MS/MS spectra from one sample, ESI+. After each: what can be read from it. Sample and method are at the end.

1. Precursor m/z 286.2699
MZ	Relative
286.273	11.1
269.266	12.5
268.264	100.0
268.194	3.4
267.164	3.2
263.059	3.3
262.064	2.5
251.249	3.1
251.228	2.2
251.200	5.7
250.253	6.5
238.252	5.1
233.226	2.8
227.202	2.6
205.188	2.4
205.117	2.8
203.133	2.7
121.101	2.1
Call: Ranked ion formulas (unconfirmed): C17H36NO2+ (44% of fragment height). RT = 5.2 min

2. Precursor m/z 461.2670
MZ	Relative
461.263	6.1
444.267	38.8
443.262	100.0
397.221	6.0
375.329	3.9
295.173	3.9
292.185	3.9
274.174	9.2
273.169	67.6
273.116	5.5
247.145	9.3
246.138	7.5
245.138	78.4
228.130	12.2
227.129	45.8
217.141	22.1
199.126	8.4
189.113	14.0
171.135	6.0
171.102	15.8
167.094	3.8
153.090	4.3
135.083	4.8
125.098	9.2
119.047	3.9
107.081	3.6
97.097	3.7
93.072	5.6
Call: Assigned ions: 443.262 C23H39O8+, 245.138 C12H21O5+. Likely formula C23H40O9 ([M+H]+, ion C23H41O9+). (p = 0.72). RT = 5.2 min

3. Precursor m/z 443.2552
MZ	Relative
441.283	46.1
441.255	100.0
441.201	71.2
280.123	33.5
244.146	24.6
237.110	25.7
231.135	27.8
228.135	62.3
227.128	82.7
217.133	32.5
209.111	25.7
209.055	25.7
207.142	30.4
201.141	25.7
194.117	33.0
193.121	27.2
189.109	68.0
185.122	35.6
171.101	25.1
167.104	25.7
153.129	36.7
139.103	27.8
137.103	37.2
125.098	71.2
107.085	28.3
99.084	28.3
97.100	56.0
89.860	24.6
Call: Small ions: 153.129 C10H17O+, 97.100 C7H13+. RT = 5.2 min

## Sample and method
Source: Mus musculus
Mass spectrometer: maXis
Preparation in this study: Mouse samples and SA113 culture extracts (EtOAc/CHCl3 or MeOH) analysed by LC-MS on a maXis qTOF instrument.
Group: G2
Study: Staphylococcus aureus SA113 - Mice atopic dermatitis experiments
